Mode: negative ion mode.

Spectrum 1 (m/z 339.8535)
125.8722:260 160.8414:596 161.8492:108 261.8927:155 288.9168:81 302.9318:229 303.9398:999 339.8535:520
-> Reads as inorganic or metal-containing ion. The spectrum may be mixed. tR 1.0 min. Energy setting: 30.

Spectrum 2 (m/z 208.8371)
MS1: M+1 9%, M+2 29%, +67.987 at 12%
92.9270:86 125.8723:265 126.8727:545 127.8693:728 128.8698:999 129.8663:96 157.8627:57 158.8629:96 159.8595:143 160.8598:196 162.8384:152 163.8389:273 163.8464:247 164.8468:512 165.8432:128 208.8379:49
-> Reads as inorganic or metal-containing ion. tR 1.0 min. Energy setting: 30.

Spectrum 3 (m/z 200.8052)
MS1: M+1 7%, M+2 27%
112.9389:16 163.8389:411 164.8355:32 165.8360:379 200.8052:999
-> Reads as inorganic or metal-containing ion. tR 1.0 min. Energy setting: 30.

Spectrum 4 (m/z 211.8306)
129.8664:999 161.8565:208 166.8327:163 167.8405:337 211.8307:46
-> Reads as inorganic or metal-containing ion. tR 1.0 min. Energy setting: 30.

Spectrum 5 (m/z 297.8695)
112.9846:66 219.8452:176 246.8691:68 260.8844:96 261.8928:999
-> Reads as inorganic or metal-containing ion. tR 1.0 min. Energy setting: 30.

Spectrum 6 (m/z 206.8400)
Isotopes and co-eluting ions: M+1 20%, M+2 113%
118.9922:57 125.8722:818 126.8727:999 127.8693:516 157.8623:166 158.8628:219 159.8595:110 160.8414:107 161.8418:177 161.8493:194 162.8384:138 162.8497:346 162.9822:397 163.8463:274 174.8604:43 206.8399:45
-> Reads as inorganic or metal-containing ion. tR 1.0 min. Energy setting: 30.

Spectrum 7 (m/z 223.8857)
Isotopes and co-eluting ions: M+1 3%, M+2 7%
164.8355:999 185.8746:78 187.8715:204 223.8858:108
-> Reads as inorganic or metal-containing ion. tR 1.0 min. Energy setting: 30.

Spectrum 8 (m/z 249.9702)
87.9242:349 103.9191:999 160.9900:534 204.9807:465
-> Reads as inorganic or metal-containing ion. The spectrum may be mixed. tR 1.0 min. Energy setting: 30.

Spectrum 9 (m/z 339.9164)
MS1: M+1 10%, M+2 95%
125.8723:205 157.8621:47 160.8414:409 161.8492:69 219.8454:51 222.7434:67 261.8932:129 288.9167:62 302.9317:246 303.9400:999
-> Reads as inorganic or metal-containing ion. tR 1.0 min. Energy setting: 30.

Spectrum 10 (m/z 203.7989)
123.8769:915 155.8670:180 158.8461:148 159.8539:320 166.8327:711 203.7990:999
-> Reads as inorganic or metal-containing ion. The spectrum may be mixed. tR 1.0 min. Energy setting: 30.

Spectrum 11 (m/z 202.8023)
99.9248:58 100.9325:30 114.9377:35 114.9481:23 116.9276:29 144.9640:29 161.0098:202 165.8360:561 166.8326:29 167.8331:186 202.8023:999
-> Reads as inorganic or metal-containing ion. tR 1.0 min. Energy setting: 30.

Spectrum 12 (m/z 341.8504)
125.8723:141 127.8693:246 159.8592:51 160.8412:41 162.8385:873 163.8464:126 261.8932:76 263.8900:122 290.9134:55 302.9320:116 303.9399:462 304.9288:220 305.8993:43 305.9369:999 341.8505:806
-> Reads as inorganic or metal-containing ion. The spectrum may be mixed. tR 1.0 min. Energy setting: 30.

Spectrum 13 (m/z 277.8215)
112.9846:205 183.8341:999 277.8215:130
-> Reads as inorganic or metal-containing ion. tR 1.0 min. Energy setting: 30.

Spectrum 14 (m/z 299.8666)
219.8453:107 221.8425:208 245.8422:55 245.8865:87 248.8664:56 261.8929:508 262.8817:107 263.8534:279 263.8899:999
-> Reads as inorganic or metal-containing ion. tR 1.0 min. Energy setting: 30.

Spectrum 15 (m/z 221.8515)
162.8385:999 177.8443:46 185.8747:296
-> Reads as inorganic or metal-containing ion. The spectrum may be mixed. tR 1.0 min. Energy setting: 30.

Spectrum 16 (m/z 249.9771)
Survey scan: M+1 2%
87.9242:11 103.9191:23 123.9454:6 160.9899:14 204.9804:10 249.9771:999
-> Reads as inorganic or metal-containing ion. tR 1.0 min. Energy setting: 30.

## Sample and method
MS platform: Thermo Q Exactive HF-X Orbitrap
Run details: run type: pooled QC; method: reversed phase C30, polarity switching; chromatography: Reversed phase; Thermo Accucore C30 (150 x 2.1 mm, 2.6 µm); sec fraction: QC Pool; sample source: Plasma VLDL Fraction; material: Blood (plasma)
Title: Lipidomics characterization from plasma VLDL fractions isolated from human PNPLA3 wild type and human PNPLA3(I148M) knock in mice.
